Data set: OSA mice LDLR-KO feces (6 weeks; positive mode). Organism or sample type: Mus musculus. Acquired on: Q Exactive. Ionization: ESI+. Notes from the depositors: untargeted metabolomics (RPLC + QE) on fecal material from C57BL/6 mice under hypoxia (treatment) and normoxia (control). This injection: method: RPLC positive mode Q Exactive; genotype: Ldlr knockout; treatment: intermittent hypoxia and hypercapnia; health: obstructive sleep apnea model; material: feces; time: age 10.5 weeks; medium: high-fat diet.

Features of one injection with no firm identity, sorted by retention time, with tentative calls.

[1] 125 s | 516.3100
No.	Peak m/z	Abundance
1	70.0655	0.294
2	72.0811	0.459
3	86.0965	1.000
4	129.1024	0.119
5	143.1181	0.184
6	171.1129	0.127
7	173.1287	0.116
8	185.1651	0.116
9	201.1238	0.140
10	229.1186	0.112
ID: Low-mass fragments fit 86.0965 C5H12N+, 72.0811 C4H10N+, 70.0655 C4H8N+. Commonly read as 86.0965 (leucine or isoleucine immonium), 70.0655 (proline immonium), though other structures fit.

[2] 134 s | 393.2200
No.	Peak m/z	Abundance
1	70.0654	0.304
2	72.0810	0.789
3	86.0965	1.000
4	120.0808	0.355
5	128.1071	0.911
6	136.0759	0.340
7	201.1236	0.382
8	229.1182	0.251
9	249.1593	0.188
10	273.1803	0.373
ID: Low-mass fragments fit 120.0808 C8H10N+, 86.0965 C5H12N+, 72.0810 C4H10N+, 70.0654 C4H8N+. Commonly read as 120.0808 (phenylalanine immonium), 86.0965 (leucine or isoleucine immonium), 70.0654 (proline immonium), though other structures fit.

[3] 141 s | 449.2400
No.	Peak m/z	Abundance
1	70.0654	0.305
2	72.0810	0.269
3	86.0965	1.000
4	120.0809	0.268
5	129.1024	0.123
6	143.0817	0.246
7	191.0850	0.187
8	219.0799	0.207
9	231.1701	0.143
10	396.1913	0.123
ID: Ion C22H33N4O6+, likely [M+H]+ of C22H32N4O6; structure open.
Peak formulas, by exact mass: 396.1913: C22H26N3O4+ loss of 2 H2O + NH3; 231.1701: C11H23N2O3+; 219.0799: C16H11O+; 191.0850: C15H11+; 143.0817: C6H11N2O2+; 129.1024: C6H13N2O+; 120.0809: C8H10N+; 86.0965: C5H12N+; 72.0810: C4H10N+; 70.0654: C4H8N+

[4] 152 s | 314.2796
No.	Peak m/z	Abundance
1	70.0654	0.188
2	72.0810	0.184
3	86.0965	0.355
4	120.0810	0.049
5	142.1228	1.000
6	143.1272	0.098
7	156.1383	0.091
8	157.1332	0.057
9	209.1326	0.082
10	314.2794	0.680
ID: Tentative formulas, best first: C17H36N3O2+ (68% of fragment height). The first would be C17H35N3O2 as [M+H]+. If C17H36N3O2+: peaks explained: 157.1332 C8H17N2O+, 156.1383 C9H18NO+, 142.1228 C8H16NO+, 120.0810 C8H10N+, 86.0965 C5H12N+, 72.0810 C4H10N+, 70.0654 C4H8N+.

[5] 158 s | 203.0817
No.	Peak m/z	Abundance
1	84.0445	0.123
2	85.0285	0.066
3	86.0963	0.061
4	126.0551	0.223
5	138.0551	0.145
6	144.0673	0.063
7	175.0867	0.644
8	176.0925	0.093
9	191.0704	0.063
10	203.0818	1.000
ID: Tentative composition C11H11N2O2+. The call may need more than this one scan.
Peak formulas, by exact mass: 203.0818: precursor; 175.0867: C10H11N2O+ loss of CO; 138.0551: C7H8NO2+ loss of C4H3N; 126.0551: C6H8NO2+ loss of C5H3N; 85.0285: C4H5O2+; 84.0445: C4H6NO+

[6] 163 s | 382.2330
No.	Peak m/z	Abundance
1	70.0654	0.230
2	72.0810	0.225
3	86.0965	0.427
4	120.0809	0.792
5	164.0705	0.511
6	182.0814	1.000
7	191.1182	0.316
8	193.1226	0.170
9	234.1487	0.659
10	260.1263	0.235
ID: Tentative formulas, best first: C19H32N3O5+ (95% of fragment height). The first would be C19H31N3O5 as [M+H]+. If C19H32N3O5+: main product ions: 234.1487 C14H20NO2+, 193.1226 C12H17O2+, 191.1182 C11H15N2O+, 182.0814 C9H12NO3+, 164.0705 C9H10NO2+, 120.0809 C8H10N+, 86.0965 C5H12N+, 72.0810 C4H10N+, 70.0654 C4H8N+.

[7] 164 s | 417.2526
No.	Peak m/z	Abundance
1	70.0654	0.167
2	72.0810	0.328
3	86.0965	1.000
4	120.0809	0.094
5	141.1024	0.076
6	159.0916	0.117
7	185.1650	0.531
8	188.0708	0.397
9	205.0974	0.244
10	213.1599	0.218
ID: Tentatively CCC(C)C(N)C(=O)NC(C(=O)NC(Cc1c[nH]c2ccccc12)C(=O)O)C(C)C or a related isomer (C22H32N4O4, [M+H]+).
Peak formulas, by exact mass: 213.1599: C11H21N2O2+; 205.0974: C11H13N2O2+; 188.0708: C11H10NO2+; 185.1650: C10H21N2O+; 159.0916: C10H11N2+; 141.1024: C7H13N2O+; 120.0809: C8H10N+; 86.0965: C5H12N+; 72.0810: C4H10N+; 70.0654: C4H8N+
Structure candidates for C22H32N4O4 [M+H]+, most likely first: CCC(C)C(N)C(=O)NC(C(=O)NC(Cc1c[nH]c2ccccc12)C(=O)O)C(C)C: 21%; other: 79%

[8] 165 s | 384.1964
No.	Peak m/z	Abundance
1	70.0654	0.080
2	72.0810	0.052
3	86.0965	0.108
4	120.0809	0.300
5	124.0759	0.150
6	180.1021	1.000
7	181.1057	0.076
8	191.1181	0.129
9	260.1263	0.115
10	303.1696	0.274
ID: Low-mass fragments fit 120.0809 C8H10N+, 86.0965 C5H12N+, 72.0810 C4H10N+, 70.0654 C4H8N+. Commonly read as 120.0809 (phenylalanine immonium), though other structures fit.

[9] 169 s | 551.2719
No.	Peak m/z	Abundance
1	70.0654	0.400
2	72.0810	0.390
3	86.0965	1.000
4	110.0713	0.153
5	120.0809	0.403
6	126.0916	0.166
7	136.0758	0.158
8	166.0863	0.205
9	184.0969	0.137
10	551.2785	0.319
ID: Low-mass fragments fit 120.0809 C8H10N+, 86.0965 C5H12N+, 72.0810 C4H10N+, 70.0654 C4H8N+. Commonly read as 120.0809 (phenylalanine immonium), 86.0965 (leucine or isoleucine immonium), 70.0654 (proline immonium), though other structures fit.

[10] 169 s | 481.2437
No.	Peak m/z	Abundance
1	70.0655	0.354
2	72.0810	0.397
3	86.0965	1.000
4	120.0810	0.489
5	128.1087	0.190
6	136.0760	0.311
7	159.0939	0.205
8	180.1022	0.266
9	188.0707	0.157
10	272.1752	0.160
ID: Tentatively CCC(C)C(NC(=O)C(N)Cc1c[nH]c2ccccc12)C(=O)NC(Cc1ccc(O)cc1)C(=O)O or a related isomer (C26H32N4O5, [M+H]+).
Peak formulas, by exact mass: 272.1752: C16H22N3O+; 188.0707: C11H10NO2+; 180.1022: C10H14NO2+; 136.0760: C8H10NO+; 120.0810: C8H10N+; 86.0965: C5H12N+; 72.0810: C4H10N+; 70.0655: C4H8N+
Structure candidates for C26H32N4O5 [M+H]+, most likely first: CCC(C)C(NC(=O)C(N)Cc1c[nH]c2ccccc12)C(=O)NC(Cc1ccc(O)cc1)C(=O)O: 9%; CC(C)CC(N)C(=O)NC(Cc1c[nH]c2ccccc12)C(=O)NC(Cc1ccc(O)cc1)C(=O)O: 4%; other: 87%

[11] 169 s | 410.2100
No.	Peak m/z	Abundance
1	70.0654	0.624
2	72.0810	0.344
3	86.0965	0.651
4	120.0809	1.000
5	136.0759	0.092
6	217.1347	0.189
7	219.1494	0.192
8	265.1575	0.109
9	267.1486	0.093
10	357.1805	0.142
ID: Ion C20H32N3O4S+, likely [M+H]+ of C20H31N3O4S; structure open.
Peak formulas, by exact mass: 267.1486: C17H19N2O+; 219.1494: C13H19N2O+; 217.1347: C13H17N2O+; 136.0759: C8H10NO+; 120.0809: C8H10N+; 86.0965: C5H12N+; 72.0810: C4H10N+; 70.0654: C4H8N+

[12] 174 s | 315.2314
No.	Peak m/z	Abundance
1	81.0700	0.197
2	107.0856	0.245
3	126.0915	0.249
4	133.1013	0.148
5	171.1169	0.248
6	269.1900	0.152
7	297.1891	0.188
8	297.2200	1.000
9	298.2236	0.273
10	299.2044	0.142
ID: Losses from the precursor: H2O to 297.2200, C2H6O to 269.1900. Low-mass fragments fit 171.1169 C13H15+, 133.1013 C10H13+, 107.0856 C8H11+, 81.0700 C6H9+.

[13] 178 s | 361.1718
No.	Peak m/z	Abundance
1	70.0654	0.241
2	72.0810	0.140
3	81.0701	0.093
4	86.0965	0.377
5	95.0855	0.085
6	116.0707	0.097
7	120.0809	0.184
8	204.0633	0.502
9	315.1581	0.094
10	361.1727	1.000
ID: Low-mass fragments fit 120.0809 C8H10N+, 116.0707 C5H10NO2+, 95.0855 C7H11+, 86.0965 C5H12N+, 81.0701 C6H9+, 72.0810 C4H10N+, 70.0654 C4H8N+. Commonly read as 120.0809 (phenylalanine immonium), 86.0965 (leucine or isoleucine immonium), 70.0654 (proline immonium), though other structures fit.

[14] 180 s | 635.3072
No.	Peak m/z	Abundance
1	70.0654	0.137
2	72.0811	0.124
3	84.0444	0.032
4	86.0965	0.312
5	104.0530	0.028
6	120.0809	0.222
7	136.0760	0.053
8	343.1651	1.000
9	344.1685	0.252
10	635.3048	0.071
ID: Tentative composition C34H43N4O8+.
Peak formulas, by exact mass: 635.3048: precursor; 343.1651: C19H23N2O4+; 136.0760: C8H10NO+; 120.0809: C8H10N+; 86.0965: C5H12N+; 72.0811: C4H10N+; 70.0654: C4H8N+

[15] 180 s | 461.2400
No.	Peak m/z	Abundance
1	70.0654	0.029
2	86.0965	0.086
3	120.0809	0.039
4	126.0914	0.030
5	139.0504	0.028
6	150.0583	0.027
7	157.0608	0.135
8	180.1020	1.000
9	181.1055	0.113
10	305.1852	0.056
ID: Low-mass fragments fit 157.0608 C6H9N2O3+, 86.0965 C5H12N+.

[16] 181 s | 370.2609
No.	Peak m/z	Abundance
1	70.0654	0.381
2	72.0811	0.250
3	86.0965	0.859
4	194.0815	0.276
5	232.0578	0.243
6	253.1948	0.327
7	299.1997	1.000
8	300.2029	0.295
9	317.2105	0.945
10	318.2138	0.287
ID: Tentative formulas, best first: C20H36NO5+ (70% of fragment height). Low-mass fragments fit 86.0965 C5H12N+, 72.0811 C4H10N+, 70.0654 C4H8N+. Commonly read as 86.0965 (leucine or isoleucine immonium), 70.0654 (proline immonium), though other structures fit.

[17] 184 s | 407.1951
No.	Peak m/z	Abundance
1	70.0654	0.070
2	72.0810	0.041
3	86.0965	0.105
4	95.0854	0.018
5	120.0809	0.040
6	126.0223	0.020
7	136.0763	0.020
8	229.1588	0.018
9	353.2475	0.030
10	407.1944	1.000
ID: Ion C22H28N2NaO4+, likely [M+Na]+ of C22H28N2O4; structure open. Another ion of the same compound would help confirm this.
Peak formulas, by exact mass: 407.1944: precursor; 229.1588: C16H21O+; 136.0763: C8H10NO+; 120.0809: C8H10N+; 95.0854: C7H11+; 86.0965: C5H12N+; 72.0810: C4H10N+; 70.0654: C4H8N+

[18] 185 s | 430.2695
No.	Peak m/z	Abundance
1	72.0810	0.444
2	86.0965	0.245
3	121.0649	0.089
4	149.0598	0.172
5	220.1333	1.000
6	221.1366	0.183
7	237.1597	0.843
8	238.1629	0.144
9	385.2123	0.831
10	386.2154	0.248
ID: Tentative formulas, best first: C24H36N3O4+ (87% of fragment height). Losses from the precursor: C2H7N to 385.2123. Low-mass fragments fit 86.0965 C5H12N+, 72.0810 C4H10N+. Commonly read as 86.0965 (leucine or isoleucine immonium), though other structures fit.

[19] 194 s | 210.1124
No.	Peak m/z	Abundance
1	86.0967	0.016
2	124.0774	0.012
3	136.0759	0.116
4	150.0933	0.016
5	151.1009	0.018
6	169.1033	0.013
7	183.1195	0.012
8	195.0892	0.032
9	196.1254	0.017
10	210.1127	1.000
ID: Ion C11H16NO3+, likely [M+H]+ of C11H15NO3; structure open. A better scan would help confirm this.
Peak formulas, by exact mass: 210.1127: precursor; 195.0892: C10H13NO3+•; 136.0759: C8H10NO+ loss of C3H6O2; 86.0967: C5H12N+

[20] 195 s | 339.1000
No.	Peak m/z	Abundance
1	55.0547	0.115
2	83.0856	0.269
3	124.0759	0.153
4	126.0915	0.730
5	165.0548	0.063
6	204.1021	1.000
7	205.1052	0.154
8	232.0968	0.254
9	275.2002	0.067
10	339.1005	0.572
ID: Tentative formulas, best first: C15H19N2O5S+ (87% of fragment height). Low-mass fragments fit 83.0856 C6H11+, 55.0547 C4H7+.

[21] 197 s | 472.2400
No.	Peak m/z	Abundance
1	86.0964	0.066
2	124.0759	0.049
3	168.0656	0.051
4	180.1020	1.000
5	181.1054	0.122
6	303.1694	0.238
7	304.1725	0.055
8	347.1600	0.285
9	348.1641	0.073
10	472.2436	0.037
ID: Tentative composition C20H34N5O8+. The call may need more than this one scan.
Peak formulas, by exact mass: 472.2436: precursor; 347.1600: C18H23N2O5+; 303.1694: C17H23N2O3+; 180.1020: C10H14NO2+; 168.0656: C8H10NO3+; 124.0759: C7H10NO+; 86.0964: C5H12N+

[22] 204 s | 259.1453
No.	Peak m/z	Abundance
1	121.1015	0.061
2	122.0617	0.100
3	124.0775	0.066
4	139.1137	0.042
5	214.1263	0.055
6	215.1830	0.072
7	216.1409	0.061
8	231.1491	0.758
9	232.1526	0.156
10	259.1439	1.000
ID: Tentative composition C15H19N2O2+. The call may need more than this one scan.
Peak formulas, by exact mass: 259.1439: precursor; 231.1491: C14H19N2O+ loss of CO; 121.1015: C9H13+

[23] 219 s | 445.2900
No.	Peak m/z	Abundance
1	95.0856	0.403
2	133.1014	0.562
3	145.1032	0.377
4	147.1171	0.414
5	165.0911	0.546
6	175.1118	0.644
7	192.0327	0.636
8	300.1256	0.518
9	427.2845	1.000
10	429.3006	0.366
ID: Low-mass fragments fit 147.1171 C11H15+, 133.1014 C10H13+, 95.0856 C7H11+.

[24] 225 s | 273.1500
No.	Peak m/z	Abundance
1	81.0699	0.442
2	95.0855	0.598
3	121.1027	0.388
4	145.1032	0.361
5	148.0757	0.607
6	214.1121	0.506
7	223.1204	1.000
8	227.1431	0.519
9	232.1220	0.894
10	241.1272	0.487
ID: Low-mass fragments fit 95.0855 C7H11+, 81.0699 C6H9+.

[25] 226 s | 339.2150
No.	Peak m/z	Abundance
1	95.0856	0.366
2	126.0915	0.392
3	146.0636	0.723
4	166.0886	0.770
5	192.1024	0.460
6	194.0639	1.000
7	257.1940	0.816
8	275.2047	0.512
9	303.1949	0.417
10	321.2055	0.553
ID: Losses from the precursor: H2O to 321.2055, 2 H2O to 303.1949. Low-mass fragments fit 95.0856 C7H11+.

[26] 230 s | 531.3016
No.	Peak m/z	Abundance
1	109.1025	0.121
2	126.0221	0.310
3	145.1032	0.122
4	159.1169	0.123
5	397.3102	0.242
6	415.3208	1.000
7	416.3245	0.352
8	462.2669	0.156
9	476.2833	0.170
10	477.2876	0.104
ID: Tentative composition C27H47O8S+. A better scan would help confirm this.

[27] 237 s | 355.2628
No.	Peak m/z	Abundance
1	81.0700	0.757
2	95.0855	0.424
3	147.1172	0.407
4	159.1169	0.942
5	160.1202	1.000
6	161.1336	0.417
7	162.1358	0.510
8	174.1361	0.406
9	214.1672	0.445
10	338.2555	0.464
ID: Tentative composition C24H35O2+.
Peak formulas, by exact mass: 161.1336: C12H17+; 159.1169: C12H15+; 147.1172: C11H15+; 95.0855: C7H11+; 81.0700: C6H9+

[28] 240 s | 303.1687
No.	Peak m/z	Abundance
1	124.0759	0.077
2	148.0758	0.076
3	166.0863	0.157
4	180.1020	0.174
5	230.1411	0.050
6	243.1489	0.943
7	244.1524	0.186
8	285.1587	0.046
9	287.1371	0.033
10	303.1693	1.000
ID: Tentatively CCC1=C(C)C(=O)NC1=Cc1[nH]c(C)c(CCC(=O)O)c1C or a related isomer (C17H22N2O3, [M+H]+).
Peak formulas, by exact mass: 303.1693: precursor; 285.1587: C17H21N2O2+ loss of H2O; 243.1489: C15H19N2O+ loss of C2H4O2; 180.1020: C10H14NO2+; 166.0863: C9H12NO2+; 148.0758: C9H10NO+; 124.0759: C7H10NO+
Structure candidates for C17H22N2O3 [M+H]+, most likely first: CCC1=C(C)C(=O)NC1=Cc1[nH]c(C)c(CCC(=O)O)c1C: 29%; CCC1=C(CC)C(=Cc2[nH]cc(CCC(=O)O)c2C)NC1=O: 5%; CCC1=C(C)C(=O)NC1=Cc1cc(C)c(CCCC(=O)O)[nH]1: 4%; other: 62%

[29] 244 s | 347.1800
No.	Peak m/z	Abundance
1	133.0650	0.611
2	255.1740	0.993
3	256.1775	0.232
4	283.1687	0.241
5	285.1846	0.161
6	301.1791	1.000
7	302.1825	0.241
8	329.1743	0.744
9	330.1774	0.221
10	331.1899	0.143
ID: Not annotated.

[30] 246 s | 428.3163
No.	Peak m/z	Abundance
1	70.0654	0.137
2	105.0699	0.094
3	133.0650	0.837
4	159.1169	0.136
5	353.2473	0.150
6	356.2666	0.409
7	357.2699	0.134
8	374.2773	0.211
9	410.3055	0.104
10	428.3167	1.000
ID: Losses from the precursor: H2O to 410.3055. Low-mass fragments fit 159.1169 C12H15+, 105.0699 C8H9+, 70.0654 C4H8N+. Commonly read as 70.0654 (proline immonium), though other structures fit.

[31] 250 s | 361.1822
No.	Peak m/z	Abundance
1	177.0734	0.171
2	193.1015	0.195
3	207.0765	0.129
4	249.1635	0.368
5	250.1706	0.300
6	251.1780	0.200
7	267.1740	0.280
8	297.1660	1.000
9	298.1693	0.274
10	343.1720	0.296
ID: Tentative formulas, best first: C21H29O3S+ (83% of fragment height). Losses from the precursor: H2O to 343.1720, CH2O2 + H2O to 297.1660.

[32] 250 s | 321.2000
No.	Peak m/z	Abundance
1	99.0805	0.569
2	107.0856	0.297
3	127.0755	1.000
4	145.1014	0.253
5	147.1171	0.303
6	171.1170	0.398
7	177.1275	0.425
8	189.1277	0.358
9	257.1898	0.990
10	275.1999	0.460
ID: Low-mass fragments fit 171.1170 C13H15+, 147.1171 C11H15+, 145.1014 C11H13+, 107.0856 C8H11+.

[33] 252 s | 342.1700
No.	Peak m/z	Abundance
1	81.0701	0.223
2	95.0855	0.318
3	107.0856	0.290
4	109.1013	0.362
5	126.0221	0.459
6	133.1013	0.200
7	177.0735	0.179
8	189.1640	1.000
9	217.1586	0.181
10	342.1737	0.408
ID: Tentative composition C17H28NO4S+.
Peak formulas, by exact mass: 342.1737: precursor; 217.1586: C15H21O+; 189.1640: C14H21+; 177.0735: C11H13S+; 133.1013: C10H13+; 126.0221: C2H8NO3S+; 109.1013: C8H13+; 107.0856: C8H11+; 95.0855: C7H11+; 81.0701: C6H9+

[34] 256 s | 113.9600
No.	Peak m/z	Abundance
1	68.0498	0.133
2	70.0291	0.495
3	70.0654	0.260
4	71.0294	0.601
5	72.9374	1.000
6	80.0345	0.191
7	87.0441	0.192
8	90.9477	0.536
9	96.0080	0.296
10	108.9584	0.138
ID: Unknown.
